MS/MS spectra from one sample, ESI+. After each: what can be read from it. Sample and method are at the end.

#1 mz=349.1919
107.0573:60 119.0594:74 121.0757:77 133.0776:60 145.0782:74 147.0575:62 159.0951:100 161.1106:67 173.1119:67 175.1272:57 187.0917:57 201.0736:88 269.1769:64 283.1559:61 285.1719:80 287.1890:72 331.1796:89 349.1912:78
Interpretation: Ion formula probably C22H25N2O2+. This ion alone may not settle the call. Some main peaks are unassigned, so the spectrum may be mixed. RT 3.5 min.

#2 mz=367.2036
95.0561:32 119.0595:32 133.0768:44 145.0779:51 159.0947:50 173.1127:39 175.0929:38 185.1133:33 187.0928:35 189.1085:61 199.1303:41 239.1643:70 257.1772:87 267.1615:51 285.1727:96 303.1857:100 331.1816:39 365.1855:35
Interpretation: Ion formula probably C22H27N2O3+. Some main peaks are unassigned, so the spectrum may be mixed. RT 3.5 min.

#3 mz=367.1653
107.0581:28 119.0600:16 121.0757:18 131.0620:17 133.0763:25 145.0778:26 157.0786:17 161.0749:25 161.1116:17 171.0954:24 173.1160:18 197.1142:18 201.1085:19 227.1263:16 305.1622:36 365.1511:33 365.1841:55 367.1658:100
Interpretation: Ion formula probably C21H23N2O4+. This scan alone may not settle the call. RT 3.0 min.

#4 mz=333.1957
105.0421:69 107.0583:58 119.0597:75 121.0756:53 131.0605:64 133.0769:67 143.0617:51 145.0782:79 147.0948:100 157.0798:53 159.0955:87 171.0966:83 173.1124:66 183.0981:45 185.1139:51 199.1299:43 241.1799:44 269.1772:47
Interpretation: Low-mass fragments fit 131.0605 C8H7N2+, 121.0756 C7H9N2+. RT 3.4 min.

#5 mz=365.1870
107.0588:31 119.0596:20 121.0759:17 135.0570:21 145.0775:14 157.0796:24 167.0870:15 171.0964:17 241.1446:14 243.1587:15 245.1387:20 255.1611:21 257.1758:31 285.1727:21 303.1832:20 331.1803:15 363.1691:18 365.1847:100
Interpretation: The ion is C22H25N2O3+. This scan alone may not settle the call. RT 3.1 min.

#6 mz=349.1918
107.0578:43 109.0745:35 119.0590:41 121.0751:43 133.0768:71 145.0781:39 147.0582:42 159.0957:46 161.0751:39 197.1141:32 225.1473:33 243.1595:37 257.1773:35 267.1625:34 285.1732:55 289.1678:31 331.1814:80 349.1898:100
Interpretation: Ion formula probably C22H25N2O2+. This ion alone may not settle the call. RT 3.5 min.

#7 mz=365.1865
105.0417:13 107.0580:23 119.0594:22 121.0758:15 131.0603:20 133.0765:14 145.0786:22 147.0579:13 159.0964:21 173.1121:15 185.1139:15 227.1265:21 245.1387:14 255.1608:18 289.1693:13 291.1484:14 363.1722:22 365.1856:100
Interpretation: The ion is C22H25N2O3+. RT 3.2 min.

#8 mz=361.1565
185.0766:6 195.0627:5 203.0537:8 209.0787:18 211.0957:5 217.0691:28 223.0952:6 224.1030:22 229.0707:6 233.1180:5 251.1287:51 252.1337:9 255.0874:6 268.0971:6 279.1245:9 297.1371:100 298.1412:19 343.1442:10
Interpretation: C19H22FN2O4+; most likely C19H21FN2O4 as [M+H]+. No structure assigned. This scan alone may not settle the call. (p = 0.80). RT 3.2 min.
Chance of each structure for C19H21FN2O4 [M+H]+: nadifloxacin, CC1CCc2c(N3CCC(O)CC3)c(F)cc3c(=O)c(C(=O)O)cn1c23: 0.25; CC1C(=O)Cc2c(N3CCC(O)CC3)c(F)cc3c2N1C=CC3C(=O)O: 0.05; other: 0.70
Annotated peaks: 185.0766 = C13H10F+; 211.0957 = C11H15O4+; 251.1287 = C14H19O4+; 297.1371 = C15H20FNO4+•; 343.1442 = C19H20FN2O3+

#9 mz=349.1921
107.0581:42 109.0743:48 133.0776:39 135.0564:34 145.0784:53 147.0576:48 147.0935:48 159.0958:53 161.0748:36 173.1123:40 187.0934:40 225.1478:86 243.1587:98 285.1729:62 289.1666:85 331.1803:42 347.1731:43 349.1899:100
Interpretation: Ion formula probably C22H25N2O2+. This ion alone may not settle the call. Some main peaks are unassigned, so the spectrum may be mixed. RT 3.5 min.

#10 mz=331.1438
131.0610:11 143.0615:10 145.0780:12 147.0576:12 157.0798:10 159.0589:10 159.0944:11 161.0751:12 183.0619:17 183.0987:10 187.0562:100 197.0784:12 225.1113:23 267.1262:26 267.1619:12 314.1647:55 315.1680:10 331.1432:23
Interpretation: Mass differences fit CH2O2 + H2O to 267.1262. RT 3.4 min.

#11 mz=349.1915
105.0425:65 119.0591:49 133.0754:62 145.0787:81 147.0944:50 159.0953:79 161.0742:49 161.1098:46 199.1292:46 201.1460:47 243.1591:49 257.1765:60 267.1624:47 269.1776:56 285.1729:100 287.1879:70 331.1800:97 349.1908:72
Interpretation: Ion formula probably C22H25N2O2+. This ion alone may not settle the call. Some main peaks are unassigned, so the spectrum may be mixed. RT 3.5 min.

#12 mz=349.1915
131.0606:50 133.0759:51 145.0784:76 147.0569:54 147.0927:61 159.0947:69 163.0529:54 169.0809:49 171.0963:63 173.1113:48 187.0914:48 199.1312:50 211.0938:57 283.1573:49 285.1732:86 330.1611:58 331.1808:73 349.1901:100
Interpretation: Ion formula probably C22H25N2O2+. This ion alone may not settle the call. Some main peaks are unassigned, so the spectrum may be mixed. RT 3.3 min.

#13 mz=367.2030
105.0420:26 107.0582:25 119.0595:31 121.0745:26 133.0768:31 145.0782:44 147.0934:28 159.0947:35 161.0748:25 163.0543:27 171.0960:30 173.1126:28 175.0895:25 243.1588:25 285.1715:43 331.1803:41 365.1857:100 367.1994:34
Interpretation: The ion is C22H27N2O3+. This scan alone may not settle the call. Some main peaks are unassigned, so the spectrum may be mixed. RT 3.4 min.

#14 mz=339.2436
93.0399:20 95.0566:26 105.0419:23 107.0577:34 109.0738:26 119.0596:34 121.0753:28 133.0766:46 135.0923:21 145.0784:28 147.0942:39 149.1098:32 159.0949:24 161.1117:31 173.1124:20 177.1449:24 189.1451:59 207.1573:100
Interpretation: Not annotated. RT 3.4 min.

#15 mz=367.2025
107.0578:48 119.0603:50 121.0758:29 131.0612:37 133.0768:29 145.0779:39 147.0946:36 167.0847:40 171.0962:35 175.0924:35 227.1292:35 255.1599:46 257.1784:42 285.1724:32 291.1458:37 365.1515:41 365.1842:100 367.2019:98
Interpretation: C22H27N2O3+; most likely C22H26N2O3 as [M+H]+. No structure assigned. RT 3.2 min.

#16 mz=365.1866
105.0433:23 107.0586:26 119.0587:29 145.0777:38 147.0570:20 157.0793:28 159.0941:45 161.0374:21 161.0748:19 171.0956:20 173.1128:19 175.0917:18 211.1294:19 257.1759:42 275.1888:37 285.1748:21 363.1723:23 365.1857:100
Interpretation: The ion is C22H25N2O3+. This scan alone may not settle the call. RT 3.1 min.

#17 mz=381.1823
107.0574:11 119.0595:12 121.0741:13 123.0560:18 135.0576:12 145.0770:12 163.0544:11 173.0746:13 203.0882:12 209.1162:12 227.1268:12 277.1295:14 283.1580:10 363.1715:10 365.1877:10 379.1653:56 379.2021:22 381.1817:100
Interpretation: The ion is C22H25N2O4+. This scan alone may not settle the call. RT 3.0 min.

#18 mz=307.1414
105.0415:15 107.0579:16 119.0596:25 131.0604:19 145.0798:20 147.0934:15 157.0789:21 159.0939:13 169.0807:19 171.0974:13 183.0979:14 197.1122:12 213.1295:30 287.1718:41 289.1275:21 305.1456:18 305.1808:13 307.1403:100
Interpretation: Low-mass fragments fit 131.0604 C8H7N2+. RT 3.0 min.

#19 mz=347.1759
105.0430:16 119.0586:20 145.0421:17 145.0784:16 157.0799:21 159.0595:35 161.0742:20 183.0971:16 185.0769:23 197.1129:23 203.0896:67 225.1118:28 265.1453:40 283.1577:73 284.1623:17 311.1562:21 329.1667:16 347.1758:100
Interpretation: The ion is C22H23N2O2+. This ion alone may not settle the call. Some main peaks are unassigned, so the spectrum may be mixed. RT 3.2 min.

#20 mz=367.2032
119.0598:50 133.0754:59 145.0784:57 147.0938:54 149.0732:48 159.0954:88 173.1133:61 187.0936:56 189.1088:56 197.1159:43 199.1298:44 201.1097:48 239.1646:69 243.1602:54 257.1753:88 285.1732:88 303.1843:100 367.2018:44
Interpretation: Ion formula probably C22H27N2O3+. Some main peaks are unassigned, so the spectrum may be mixed. RT 3.5 min.

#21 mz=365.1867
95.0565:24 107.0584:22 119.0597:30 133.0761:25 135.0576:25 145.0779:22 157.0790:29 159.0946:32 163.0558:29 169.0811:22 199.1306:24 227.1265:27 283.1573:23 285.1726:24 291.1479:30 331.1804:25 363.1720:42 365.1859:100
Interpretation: C22H25N2O3+; most likely C22H24N2O3 as [M+H]+. No structure assigned. RT 3.2 min.

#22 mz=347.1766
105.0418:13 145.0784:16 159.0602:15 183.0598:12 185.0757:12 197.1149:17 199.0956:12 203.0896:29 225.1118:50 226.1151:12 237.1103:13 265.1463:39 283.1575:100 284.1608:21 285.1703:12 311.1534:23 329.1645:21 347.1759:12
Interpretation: Ion formula probably C22H23N2O2+. This ion alone may not settle the call. Some main peaks are unassigned, so the spectrum may be mixed. RT 3.2 min.

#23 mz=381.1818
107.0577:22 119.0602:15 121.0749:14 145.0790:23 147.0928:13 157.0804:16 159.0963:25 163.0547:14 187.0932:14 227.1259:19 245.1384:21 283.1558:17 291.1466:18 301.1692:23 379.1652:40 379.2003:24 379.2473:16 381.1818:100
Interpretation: C22H25N2O4+; most likely C22H24N2O4 as [M+H]+. No structure assigned. RT 3.2 min.

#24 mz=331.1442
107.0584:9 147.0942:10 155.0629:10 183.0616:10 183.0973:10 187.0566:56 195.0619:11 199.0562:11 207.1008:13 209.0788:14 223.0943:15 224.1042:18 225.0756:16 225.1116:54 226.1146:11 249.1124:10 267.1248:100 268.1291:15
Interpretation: Unassigned. RT 3.3 min.

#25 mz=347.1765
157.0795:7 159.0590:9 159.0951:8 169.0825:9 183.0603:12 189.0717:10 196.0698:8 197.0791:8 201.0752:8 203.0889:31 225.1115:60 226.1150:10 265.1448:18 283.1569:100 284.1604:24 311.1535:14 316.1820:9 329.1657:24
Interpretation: Ion formula probably C22H23N2O2+. This ion alone may not settle the call. RT 3.2 min.

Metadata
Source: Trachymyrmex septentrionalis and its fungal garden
Instrument: impact HD
Sample metadata: material: fungus garden; latitude and longitude as deposited: 39.71 N, 74.66 W; extract: dichloromethane:methanol 2:1; chamber: bottom
Dataset: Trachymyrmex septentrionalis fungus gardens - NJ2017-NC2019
